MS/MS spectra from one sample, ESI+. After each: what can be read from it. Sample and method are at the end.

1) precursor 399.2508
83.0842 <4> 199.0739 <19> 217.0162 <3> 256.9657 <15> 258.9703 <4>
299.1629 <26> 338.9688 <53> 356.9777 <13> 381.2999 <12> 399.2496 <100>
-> Best ion formula, uncertain: C18H40O7P+. A better scan would help confirm this. RT = 169 s

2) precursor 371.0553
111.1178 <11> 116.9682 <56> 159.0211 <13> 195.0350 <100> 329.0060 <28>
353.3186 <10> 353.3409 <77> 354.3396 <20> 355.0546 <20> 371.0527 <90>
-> Likely metal adduct ion. A better scan would help confirm this. Confidence 0.61. RT = 170 s

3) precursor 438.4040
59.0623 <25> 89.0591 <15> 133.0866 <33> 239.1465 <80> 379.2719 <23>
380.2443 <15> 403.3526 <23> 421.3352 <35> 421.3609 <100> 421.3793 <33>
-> Precursor loses NH3 to 421.3793. By mass alone: 133.0866 C6H13O3+, 89.0591 C4H9O2+. Often a marker: 133.0866 (polyethylene glycol unit); isomers are possible. No confident formula. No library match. RT = 171 s

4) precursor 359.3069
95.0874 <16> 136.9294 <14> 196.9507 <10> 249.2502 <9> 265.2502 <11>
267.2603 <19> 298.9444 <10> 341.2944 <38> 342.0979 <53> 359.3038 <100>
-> No confident formula. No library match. RT = 173 s

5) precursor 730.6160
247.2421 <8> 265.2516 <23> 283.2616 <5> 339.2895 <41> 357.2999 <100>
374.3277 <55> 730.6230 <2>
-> Likely the lipid MG 18:1 (C21H40O4, [2M+NH4]+). Another ion of the same compound would help confirm this. Confidence 0.85. RT = 174 s.
Annotated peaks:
- 247.2421 C18H31+
- 265.2516 C18H33O+
- 283.2616 C18H35O2+
- 339.2895 C21H39O3+
- 357.2999 C21H41O4+
- 374.3277 C21H44NO4+
- 730.6230 precursor

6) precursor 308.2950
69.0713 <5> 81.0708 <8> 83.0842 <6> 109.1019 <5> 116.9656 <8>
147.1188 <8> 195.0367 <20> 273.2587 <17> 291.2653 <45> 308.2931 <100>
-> Best ion formula, uncertain: C20H38NO+. A better scan would help confirm this. RT = 178 s

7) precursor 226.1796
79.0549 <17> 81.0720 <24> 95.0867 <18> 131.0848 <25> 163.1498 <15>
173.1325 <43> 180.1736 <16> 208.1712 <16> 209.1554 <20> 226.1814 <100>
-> Ion formula C13H24NO2+; adduct and structure open. A better scan would help confirm this. RT = 183 s

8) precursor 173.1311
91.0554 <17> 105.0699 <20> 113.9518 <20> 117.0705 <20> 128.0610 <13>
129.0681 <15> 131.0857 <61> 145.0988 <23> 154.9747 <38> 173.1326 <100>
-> Best ion formula, uncertain: C13H17+. A better scan would help confirm this. RT = 185 s

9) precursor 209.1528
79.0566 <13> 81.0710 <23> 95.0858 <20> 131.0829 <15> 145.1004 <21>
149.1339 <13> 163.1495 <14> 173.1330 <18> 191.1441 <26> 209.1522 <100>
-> Ion formula C13H21O2+; adduct and structure open. A better scan would help confirm this. RT = 186 s

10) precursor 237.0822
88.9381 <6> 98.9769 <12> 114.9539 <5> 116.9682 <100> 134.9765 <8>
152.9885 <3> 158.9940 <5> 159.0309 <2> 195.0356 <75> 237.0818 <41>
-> Probably not a sample metabolite as such: calcium adduct ion, CaC8H21O3S+. Confidence 0.93. RT = 186 s

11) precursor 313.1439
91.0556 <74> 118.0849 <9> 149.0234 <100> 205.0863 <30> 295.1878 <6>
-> [M+H]+ of C19H20O4; probably Benzyl butyl phthalate, CCCCOC(=O)c1ccccc1C(=O)OCc1ccccc1 or a near isomer. Class: Benzene and substituted derivatives. Confidence 0.81. RT = 186 s.
Annotated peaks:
- 149.0234 C8H5O3+
- 205.0863 C12H13O3+
Candidates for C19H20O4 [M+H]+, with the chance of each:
- Benzyl butyl phthalate, CCCCOC(=O)c1ccccc1C(=O)OCc1ccccc1 0.45
- none of these 0.55

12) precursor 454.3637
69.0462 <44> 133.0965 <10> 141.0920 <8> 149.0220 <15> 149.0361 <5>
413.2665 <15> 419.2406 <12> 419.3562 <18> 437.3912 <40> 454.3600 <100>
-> By mass alone: 141.0920 C8H13O2+, 133.0965 C5H13N2O2+. No confident formula. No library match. RT = 187 s

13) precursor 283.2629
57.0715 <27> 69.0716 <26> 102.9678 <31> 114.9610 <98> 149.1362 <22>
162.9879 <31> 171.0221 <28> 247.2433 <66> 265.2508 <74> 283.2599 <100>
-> Precursor loses 2 H2O to 247.2433. No confident formula. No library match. RT = 188 s

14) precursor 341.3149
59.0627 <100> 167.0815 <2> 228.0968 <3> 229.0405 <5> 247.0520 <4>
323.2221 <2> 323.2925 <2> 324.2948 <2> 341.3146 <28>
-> Ion formula C20H41N2O2+; adduct and structure open. Another ion of the same compound would help confirm this. Much of the strong signal is not assigned to this ion. RT = 189 s

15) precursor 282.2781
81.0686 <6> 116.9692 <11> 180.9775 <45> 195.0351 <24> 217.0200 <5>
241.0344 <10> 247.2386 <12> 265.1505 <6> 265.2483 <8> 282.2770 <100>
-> Best ion formula, uncertain: C18H36NO+. RT = 191 s

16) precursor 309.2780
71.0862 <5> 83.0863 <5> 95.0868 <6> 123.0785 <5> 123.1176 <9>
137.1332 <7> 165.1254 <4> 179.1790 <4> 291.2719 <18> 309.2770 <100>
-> Ion formula C20H37O2+; adduct and structure open. RT = 192 s

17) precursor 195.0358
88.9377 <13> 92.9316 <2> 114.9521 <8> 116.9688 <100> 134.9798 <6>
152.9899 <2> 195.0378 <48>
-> Likely inorganic or metal-containing ion. Confidence 0.80. RT = 193 s

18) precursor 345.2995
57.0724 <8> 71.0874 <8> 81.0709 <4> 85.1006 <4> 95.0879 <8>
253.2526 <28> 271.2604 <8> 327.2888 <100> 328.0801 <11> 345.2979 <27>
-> Tentatively the lipid MG 17:0 (C20H40O4, [M+H]+). Confidence 0.62. RT = 194 s.
Annotated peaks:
- 81.0709 C6H9+
- 85.1006 C6H13+
- 253.2526 C17H33O+ loss of C3H8O3
- 327.2888 C20H39O3+ loss of H2O
- 345.2979 precursor

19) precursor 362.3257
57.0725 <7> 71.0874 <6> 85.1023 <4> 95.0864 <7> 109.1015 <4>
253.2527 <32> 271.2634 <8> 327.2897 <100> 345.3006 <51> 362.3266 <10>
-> Likely the lipid MG 17:0 (C20H40O4, [M+NH4]+). Confidence 0.83. RT = 194 s.
Annotated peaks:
- 95.0864 C7H11+
- 253.2527 C17H33O+
- 271.2634 C17H35O2+ loss of C3H9NO2
- 327.2897 C20H39O3+ loss of H2O + NH3
- 345.3006 C20H41O4+ loss of NH3
- 362.3266 precursor

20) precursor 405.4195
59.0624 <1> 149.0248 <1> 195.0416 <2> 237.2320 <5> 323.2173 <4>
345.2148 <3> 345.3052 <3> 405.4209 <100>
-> Best ion formula, uncertain: C27H53N2+. RT = 194 s

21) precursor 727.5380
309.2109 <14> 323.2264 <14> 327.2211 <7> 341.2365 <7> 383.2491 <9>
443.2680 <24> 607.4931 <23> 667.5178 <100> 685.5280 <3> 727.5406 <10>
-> Precursor loses C2H4O2 to 667.5178. Candidate ion formulas, none certain: C38H81O8P2+ (97% of fragment height); C40H76N2O7P+ (97% of fragment height). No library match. RT = 195 s

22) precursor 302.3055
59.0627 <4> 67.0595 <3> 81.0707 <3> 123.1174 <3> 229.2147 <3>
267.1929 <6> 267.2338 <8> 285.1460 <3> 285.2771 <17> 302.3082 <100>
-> By mass alone: 81.0707 C6H9+. No confident formula. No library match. RT = 195 s

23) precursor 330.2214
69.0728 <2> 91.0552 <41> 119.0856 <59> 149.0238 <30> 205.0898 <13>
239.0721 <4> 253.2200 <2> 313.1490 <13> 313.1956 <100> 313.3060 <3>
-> Precursor loses NH3 to 313.1956. Candidate ion formulas, none certain: C24H28N+ (59% of fragment height). Top candidate: [M+H]+ of C24H27N. If C24H28N+: fragment formulas: 313.1956 C24H25+, 119.0856 C9H11+, 91.0552 C7H7+. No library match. RT = 198 s

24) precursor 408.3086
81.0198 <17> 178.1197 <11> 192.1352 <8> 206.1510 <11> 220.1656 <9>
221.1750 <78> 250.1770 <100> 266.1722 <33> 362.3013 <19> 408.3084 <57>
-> Best ion formula, uncertain: C24H42NO4+. A better scan would help confirm this. RT = 198 s

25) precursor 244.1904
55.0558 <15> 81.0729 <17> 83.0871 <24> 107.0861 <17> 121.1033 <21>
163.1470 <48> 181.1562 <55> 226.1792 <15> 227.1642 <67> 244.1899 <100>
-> Ion formula C13H26NO3+; adduct and structure open. A better scan would help confirm this. RT = 201 s

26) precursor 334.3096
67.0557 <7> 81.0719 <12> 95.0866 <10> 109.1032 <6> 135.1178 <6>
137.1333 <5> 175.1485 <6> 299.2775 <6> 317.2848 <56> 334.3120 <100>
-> Ion formula C22H40NO+; adduct and structure open. A better scan would help confirm this. Confidence 0.94. RT = 202 s.
Annotated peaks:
- 95.0866 C7H11+
- 135.1178 C10H15+
- 137.1333 C10H17+
- 175.1485 C13H19+
- 317.2848 C22H37O+ loss of NH3
- 334.3120 precursor

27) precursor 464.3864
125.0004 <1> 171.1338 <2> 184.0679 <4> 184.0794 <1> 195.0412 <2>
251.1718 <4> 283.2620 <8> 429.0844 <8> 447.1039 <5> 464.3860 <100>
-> Likely siloxane background ion. A better scan would help confirm this. Confidence 0.93. RT = 202 s

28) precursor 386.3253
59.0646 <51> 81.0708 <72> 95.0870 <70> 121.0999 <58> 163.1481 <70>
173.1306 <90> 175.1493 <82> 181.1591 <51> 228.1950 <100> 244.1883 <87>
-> By mass alone: 163.1481 C12H19+, 81.0708 C6H9+. No confident formula. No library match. RT = 204 s

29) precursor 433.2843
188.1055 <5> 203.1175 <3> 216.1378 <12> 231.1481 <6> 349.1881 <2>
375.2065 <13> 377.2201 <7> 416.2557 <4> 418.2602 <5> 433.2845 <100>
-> Likely CCOc1ccc2c(c1)C(C)=CC(C)(C)N2c1cc(OCC)cc2c1NC(C)(C)C=C2C (C28H36N2O2, [M+H]+). Class: Quinolines and derivatives. Confidence 0.70. RT = 204 s.
Annotated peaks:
- 203.1175 C12H15N2O+
- 216.1378 C14H18NO+
- 231.1481 C14H19N2O+
- 375.2065 C24H27N2O2+ loss of C4H10
- 377.2201 C24H29N2O2+ loss of C4H8
- 416.2557 C28H34NO2+ loss of NH3
- 418.2602 C27H34N2O2+•
- 433.2845 precursor
Candidates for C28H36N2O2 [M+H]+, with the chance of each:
- CCOc1ccc2c(c1)C(C)=CC(C)(C)N2c1cc(OCC)cc2c1NC(C)(C)C=C2C 0.70
- none of these 0.30

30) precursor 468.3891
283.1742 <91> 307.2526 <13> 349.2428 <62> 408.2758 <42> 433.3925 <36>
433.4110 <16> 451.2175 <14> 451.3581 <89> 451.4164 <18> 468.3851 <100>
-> No confident formula. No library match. RT = 205 s

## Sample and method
Sample origin: Mus musculus
Health: diabetic
Method: positive ion mode
Genotype: db/db diabetic
Material: Plasma
Data set: Metabolomics Workbench ST000667 - GNPS - Diabetic Microvascular Plasma/Tissue Comparison
Repository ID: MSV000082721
